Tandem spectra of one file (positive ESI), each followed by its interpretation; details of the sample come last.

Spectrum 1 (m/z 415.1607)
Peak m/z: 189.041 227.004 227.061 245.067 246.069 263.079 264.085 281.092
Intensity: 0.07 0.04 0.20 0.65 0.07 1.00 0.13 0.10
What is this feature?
Tentative formulas, best first: C20H23N4O6+ (97% of fragment height). Retention 3.4 min.

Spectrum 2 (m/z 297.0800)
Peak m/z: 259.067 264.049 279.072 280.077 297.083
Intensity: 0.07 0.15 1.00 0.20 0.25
label: - - [C14H10F3N2O+ (H2O lost)] - [C14H12F3N2O2+ (precursor)]
What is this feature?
[M+H]+ of C14H11F3N2O2, probably Flunixin, Cc1c(Nc2ncccc2C(=O)O)cccc1C(F)(F)F. Class: Benzene and substituted derivatives. Estimated probability 0.85. Retention 4.6 min.
Possible structures for C14H11F3N2O2 [M+H]+ (probability): 85% Flunixin, Cc1c(Nc2ncccc2C(=O)O)cccc1C(F)(F)F; 15% something else

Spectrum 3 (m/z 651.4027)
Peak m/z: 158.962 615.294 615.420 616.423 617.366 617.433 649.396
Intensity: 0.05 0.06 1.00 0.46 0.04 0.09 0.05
label: - - [C35H60NaO7+ (HCl lost)] - - - -
What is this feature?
C35H61ClNaO7+; most likely C35H61ClO7 as [M+Na]+. No structure assigned. A better scan would help confirm this. Estimated probability 0.81. Retention 7.7 min.
Possible structures for C35H61ClO7 [M+Na]+ (probability): 37% CCC(CCC(C)C1CCC2C3CC(Cl)C4(O)CC(OC5OC(CO)C(O)C(O)C5O)CCC4(C)C3CCC12C)C(C)C; 63% something else

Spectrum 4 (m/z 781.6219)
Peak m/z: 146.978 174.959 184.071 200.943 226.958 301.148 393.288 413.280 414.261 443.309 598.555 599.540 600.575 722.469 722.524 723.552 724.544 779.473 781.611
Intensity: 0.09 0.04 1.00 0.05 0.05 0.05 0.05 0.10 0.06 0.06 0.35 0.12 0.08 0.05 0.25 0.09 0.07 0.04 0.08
label: - - [C5H15NO4P+] - - - - - - - [C40H72NO2+] - - - - - - - -
What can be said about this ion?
Tentatively the lipid SM 40:4;O2 (C45H85N2O6P, [M+H]+). Estimated probability 0.56. Retention 8.3 min.

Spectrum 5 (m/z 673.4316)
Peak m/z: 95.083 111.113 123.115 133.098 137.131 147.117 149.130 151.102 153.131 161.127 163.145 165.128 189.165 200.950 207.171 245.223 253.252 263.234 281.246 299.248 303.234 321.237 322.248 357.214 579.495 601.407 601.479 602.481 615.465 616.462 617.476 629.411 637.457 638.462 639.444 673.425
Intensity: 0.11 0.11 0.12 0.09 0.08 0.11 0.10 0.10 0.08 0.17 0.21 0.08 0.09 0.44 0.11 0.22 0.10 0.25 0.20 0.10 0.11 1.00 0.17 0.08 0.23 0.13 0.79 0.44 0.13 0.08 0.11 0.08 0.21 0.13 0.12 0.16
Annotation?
Neutral losses: H2S to 639.444, HCl to 637.457. Low-mass fragments fit 147.117 C11H15+. Retention 8.9 min.

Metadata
Source given for the study: animalia
Mass spectrometer: maXis
Preparation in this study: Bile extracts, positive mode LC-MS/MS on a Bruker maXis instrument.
Method: positive mode LC-MS/MS, maXis
Material: bile
Data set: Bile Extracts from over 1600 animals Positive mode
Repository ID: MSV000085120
